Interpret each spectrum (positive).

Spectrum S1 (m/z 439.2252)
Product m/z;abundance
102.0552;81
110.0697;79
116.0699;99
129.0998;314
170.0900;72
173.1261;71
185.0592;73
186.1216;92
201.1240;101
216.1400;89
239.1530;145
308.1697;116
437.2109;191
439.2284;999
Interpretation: Low-mass fragments fit 116.0699 C5H10NO2+, 102.0552 C4H8NO2+. Formula: undetermined. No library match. tR 238 s.

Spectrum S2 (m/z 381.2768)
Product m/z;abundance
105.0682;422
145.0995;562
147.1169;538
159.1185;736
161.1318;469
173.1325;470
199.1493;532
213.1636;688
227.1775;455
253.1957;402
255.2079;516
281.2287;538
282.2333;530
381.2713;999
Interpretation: Low-mass fragments fit 173.1325 C13H17+, 147.1169 C11H15+. Formula: undetermined. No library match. tR 325 s.

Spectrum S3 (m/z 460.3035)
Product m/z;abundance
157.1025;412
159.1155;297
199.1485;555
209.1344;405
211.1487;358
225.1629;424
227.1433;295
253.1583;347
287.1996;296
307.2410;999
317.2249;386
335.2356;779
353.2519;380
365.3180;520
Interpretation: Best ion formula, uncertain: C27H42NO5+. tR 306 s.
Peak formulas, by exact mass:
  335.2356 = C24H31O+ loss of C3H11NO4
  317.2249 = C24H29+ loss of C3H13NO5
  307.2410 = C23H31+ loss of C4H11NO5
  287.1996 = C19H27O2+ loss of C8H15NO3
  253.1583 = C18H21O+
  227.1433 = C16H19O+
  225.1629 = C17H21+
  211.1487 = C16H19+
  199.1485 = C15H19+
  159.1155 = C12H15+

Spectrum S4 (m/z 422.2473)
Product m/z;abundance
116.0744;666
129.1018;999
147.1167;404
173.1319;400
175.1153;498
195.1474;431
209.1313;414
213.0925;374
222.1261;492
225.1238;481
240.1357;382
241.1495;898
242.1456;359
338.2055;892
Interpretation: Low-mass fragments fit 147.1167 C11H15+. Formula: undetermined. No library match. tR 238 s.

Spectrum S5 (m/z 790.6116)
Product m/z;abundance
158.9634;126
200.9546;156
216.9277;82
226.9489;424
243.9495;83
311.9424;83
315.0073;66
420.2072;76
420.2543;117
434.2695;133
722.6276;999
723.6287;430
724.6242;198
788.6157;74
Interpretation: Best ion formula, uncertain: C44H87NO8P+. What was isolated is the M+2 isotope of that ion. tR 630 s.

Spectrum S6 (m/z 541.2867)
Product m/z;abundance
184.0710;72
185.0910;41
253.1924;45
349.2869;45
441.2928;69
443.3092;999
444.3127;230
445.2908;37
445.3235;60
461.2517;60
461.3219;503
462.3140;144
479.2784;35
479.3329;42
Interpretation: Losses from the precursor: HPO3 to 461.3219, H3PO4 to 443.3092. Formula: undetermined. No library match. tR 248 s.

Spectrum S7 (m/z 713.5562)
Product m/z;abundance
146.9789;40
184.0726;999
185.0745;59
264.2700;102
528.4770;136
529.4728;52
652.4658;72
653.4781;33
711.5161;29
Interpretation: Probably SM 35:3;O2, C40H77N2O6P, as [M+H]+. tR 505 s.
Peak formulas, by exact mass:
  528.4770 = C35H62NO2+ loss of C5H16NO4P
  264.2700 = C18H34N+
  184.0726 = C5H15NO4P+

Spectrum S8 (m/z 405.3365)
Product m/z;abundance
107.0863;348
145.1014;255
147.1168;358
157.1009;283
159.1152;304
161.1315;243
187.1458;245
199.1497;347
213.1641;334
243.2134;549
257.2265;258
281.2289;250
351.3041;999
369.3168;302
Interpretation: Best ion formula, uncertain: C26H45O3+. tR 268 s.
Peak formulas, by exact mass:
  369.3168 = C26H41O+ loss of 2 H2O
  351.3041 = C26H39+ loss of 3 H2O
  257.2265 = C19H29+ loss of C7H16O3
  213.1641 = C16H21+ loss of C10H24O3
  199.1497 = C15H19+
  161.1315 = C12H17+
  159.1152 = C12H15+
  157.1009 = C12H13+
  147.1168 = C11H15+
  145.1014 = C11H13+
  107.0863 = C8H11+
Possible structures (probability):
  0.05 CC(CCCC(C)(C)O)C1CCC2C(=CC=C3CC(O)CC(O)C3)CCCC21C as [M+H]+
  0.04 C=C(C)CCC(C)C1CCC2C3C(O)CC4CC(O)CCC4(C)C3CC(O)C12C as [M+H]+
  0.03 CC(CCC(C)(C)O)C1CCC2C3C(O)CC4CC(O)CCC4(C)C3CC(O)C12C as [M+H-H2O]+
  0.88 not listed

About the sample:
Source given for the study: animalia
Acquired on: maXis
Preparation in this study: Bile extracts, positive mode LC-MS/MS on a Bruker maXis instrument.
Method: positive mode LC-MS/MS, maXis
Material: bile
Title: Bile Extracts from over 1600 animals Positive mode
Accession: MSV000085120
